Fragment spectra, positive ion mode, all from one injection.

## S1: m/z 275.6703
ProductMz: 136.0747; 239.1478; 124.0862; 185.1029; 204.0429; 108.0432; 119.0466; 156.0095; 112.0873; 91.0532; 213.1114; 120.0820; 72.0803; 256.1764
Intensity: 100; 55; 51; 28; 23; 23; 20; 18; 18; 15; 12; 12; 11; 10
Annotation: By mass alone: 72.0803 C4H10N+. Elutes at 3.2 min.

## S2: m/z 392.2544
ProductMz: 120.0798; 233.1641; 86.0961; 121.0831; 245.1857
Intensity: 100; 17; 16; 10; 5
ann: C8H10N+; C14H21N2O+; C5H12N+; -; C12H25N2O3+
Annotation: Tentatively Phe-Leu-Ile, CCC(C)C(NC(=O)C(CC(C)C)NC(=O)C(N)Cc1ccccc1)C(=O)O or a related isomer (C21H33N3O4, [M+H]+). Confidence 0.53. Elutes at 4.3 min.

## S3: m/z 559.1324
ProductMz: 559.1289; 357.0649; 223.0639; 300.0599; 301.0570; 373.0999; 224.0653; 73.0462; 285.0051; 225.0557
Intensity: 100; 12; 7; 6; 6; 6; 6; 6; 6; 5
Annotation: Reads as siloxane background ion. This scan alone may not settle the call. Confidence 0.93. Elutes at 8.9 min.

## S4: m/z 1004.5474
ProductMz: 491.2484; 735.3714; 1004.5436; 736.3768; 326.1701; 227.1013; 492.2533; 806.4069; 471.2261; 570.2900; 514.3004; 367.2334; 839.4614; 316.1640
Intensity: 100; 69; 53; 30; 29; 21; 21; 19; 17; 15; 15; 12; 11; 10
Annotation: Tentative composition C51H74N9O12+. Confidence 0.58. Elutes at 4.7 min.

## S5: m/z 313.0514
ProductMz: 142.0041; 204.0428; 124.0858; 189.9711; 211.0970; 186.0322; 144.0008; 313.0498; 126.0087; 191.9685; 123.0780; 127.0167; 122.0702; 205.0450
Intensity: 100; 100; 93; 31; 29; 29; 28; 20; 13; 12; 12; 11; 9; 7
ann: C6H5ClNO+; C11H9ClN2+•; C6H10N3+; C6H5ClNO2S+; C12H11N4+; C6H8N3O2S+; -; precursor; C6H5ClN+; -; C6H9N3+•; -; C6H8N3+; -
Annotation: Tentatively Cc1cc(C)nc(NS(=O)(=O)c2ccc(N)c(Cl)c2)n1 (C12H13ClN4O2S, [M+H]+). Likely class: Benzene and substituted derivatives. Confidence 0.65. Elutes at 4.2 min.
Possible structures for C12H13ClN4O2S [M+H]+ (probability): Cc1cc(C)nc(NS(=O)(=O)c2ccc(N)c(Cl)c2)n1 65%; Cc1cc(C)nc(NS(=O)(=O)c2ccc(N)cc2Cl)n1 5%; none of these 30%

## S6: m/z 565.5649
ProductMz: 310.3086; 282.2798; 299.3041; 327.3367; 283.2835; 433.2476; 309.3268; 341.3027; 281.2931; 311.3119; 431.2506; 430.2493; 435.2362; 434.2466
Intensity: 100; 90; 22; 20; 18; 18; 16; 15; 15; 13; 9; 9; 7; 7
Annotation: Tentative composition C36H73N2O2+. The call may need more than this one scan. Elutes at 9.1 min.

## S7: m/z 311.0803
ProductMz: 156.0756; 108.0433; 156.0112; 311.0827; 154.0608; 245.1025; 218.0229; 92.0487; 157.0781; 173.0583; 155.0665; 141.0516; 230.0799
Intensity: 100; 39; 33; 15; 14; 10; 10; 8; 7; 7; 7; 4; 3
ann: C6H10N3O2+ (piece *Nc1cc(OC)nc(OC)n1); C6H6NO+; C6H6NO2S+ (piece *S(=O)(=O)c1ccc(N)cc1); -; C6H8N3O2+ (piece *Nc1cc(OC)nc(OC)n1); C12H13N4O2+; C6H8N3O4S+ (piece *S(=O)(=O)Nc1cc(OC)nc(OC)n1); C6H6N+ (piece *c1ccc(N)cc1); -; -; -; -; -
Annotation: Likely Sulfadimethoxine, COc1cc(NS(=O)(=O)c2ccc(N)cc2)nc(OC)n1 (C12H14N4O4S, [M+H]+). Likely class: Benzene and substituted derivatives. Confidence 0.79. Elutes at 4.4 min.
Possible structures for C12H14N4O4S [M+H]+ (probability): Sulfadimethoxine, COc1cc(NS(=O)(=O)c2ccc(N)cc2)nc(OC)n1 79%; sulphamoprine, COc1cc(OC)nc(NS(=O)(=O)c2ccc(N)cc2)n1 9%; Sulfadoxine, COc1ncnc(NS(=O)(=O)c2ccc(N)cc2)c1OC 5%; none of these 7%

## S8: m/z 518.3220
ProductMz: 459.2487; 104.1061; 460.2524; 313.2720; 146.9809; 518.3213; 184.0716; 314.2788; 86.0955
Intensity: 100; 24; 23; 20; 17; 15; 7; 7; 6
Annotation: The ion is C24H50NNaO7P+. Elutes at 7.0 min.

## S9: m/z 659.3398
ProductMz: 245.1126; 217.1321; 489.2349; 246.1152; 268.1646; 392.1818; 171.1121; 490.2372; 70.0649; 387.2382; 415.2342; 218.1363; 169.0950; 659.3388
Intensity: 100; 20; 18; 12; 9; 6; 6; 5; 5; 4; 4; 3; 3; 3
ann: -; C13H17N2O+; C29H33N2O5+; -; C13H22N3O3+; -; C8H15N2O2+; -; C4H8N+; -; -; -; -; precursor
Annotation: Likely CC(NC(=O)C(N)C(C)C)C(=O)N1CCCC1C(=O)NC(Cc1ccccc1)C(=O)N1CCCC1C(=O)NC(CCC(=O)O)C(=O)O or a close isomer (C32H46N6O9, [M+H]+). Likely class: Carboxylic acids and derivatives. Confidence 0.80. Elutes at 3.7 min.
Possible structures for C32H46N6O9 [M+H]+ (probability): CC(NC(=O)C(N)C(C)C)C(=O)N1CCCC1C(=O)NC(Cc1ccccc1)C(=O)N1CCCC1C(=O)NC(CCC(=O)O)C(=O)O 80%; none of these 20%

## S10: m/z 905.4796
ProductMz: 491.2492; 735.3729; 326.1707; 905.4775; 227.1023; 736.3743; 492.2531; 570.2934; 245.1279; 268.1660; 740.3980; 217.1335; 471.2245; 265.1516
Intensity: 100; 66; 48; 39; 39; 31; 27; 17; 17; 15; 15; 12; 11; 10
ann: -; -; -; precursor; -; -; -; C34H40N3O5+; C14H17N2O2+; -; -; C13H17N2O+; -; -
Annotation: Likely CC(NC(=O)C(N)C(C)C)C(=O)N1CCCC1C(=O)NC(Cc1ccccc1)C(=O)N1CCCC1C(=O)NC(CCC(=O)O)C(=O)NC(C(=O)NC(Cc1ccccc1)C(=O)O)C(C)C or a close isomer (C46H64N8O11, [M+H]+). Confidence 0.78. Elutes at 4.6 min.
Possible structures for C46H64N8O11 [M+H]+ (probability): CC(NC(=O)C(N)C(C)C)C(=O)N1CCCC1C(=O)NC(Cc1ccccc1)C(=O)N1CCCC1C(=O)NC(CCC(=O)O)C(=O)NC(C(=O)NC(Cc1ccccc1)C(=O)O)C(C)C 78%; none of these 22%

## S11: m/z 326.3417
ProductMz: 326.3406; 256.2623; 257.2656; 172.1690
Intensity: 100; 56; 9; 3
ann: precursor; C16H34NO+; -; C10H22NO+
Annotation: C21H44NO+; most likely C21H43NO as [M+H]+. No structure assigned. Likely class: Fatty Acyls. Confidence 0.99. Elutes at 9.5 min.
Possible structures for C21H43NO [M+H]+ (probability): amylamine-C16:0, CCCCCCCCCCCCCCCC(=O)NCCCCC 16%; N-(3-methylbutyl)hexadecanamide, CCCCCCCCCCCCCCCC(=O)NCCC(C)C 10%; CCCCCCCCCCCCCCCC(=O)NCC(C)CC (in silico) 6%; none of these 68%

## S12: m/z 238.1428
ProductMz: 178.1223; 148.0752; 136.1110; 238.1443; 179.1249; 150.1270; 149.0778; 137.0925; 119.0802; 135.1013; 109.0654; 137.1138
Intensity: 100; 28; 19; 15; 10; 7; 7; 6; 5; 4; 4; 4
ann: C11H16NO+; C9H10NO+; C9H14N+; precursor; -; C10H16N+; -; -; -; C6H15O3+; -; -
Annotation: C13H20NO3+; most likely C13H19NO3 as [M+H]+. No structure assigned. Confidence 0.85. Elutes at 5.4 min.

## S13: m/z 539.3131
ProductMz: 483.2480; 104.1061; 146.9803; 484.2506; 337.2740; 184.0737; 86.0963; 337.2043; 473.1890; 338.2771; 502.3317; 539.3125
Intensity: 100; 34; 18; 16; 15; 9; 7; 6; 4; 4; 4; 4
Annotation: Mass differences fit C4H8 to 483.2480. By mass alone: 104.1061 C5H14NO+, 86.0963 C5H12N+. Commonly read as 104.1061 (choline), though other structures fit. Elutes at 6.8 min.

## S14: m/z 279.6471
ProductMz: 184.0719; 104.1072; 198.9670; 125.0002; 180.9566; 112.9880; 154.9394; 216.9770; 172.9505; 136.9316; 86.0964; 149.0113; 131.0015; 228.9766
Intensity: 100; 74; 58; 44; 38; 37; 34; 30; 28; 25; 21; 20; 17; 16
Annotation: Unassigned. Elutes at 6.8 min.

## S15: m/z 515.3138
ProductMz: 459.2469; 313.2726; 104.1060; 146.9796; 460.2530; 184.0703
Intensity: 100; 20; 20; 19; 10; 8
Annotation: Mass differences fit C4H8 to 459.2469. By mass alone: 104.1060 C5H14NO+. Commonly read as 104.1060 (choline), though other structures fit. Elutes at 7.0 min.

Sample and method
Source given for the study: food metagenome
Mass spectrometer: maXis
Run details: food source: complex; extract: ethanol-water (19:1); method: C18 reverse phase, positive ESI, maXis Impact HD; material: black cuttlefish linguine pasta
Study: GFOP - Food - Italy - Italy plate2
Keywords: food, Italy
Repository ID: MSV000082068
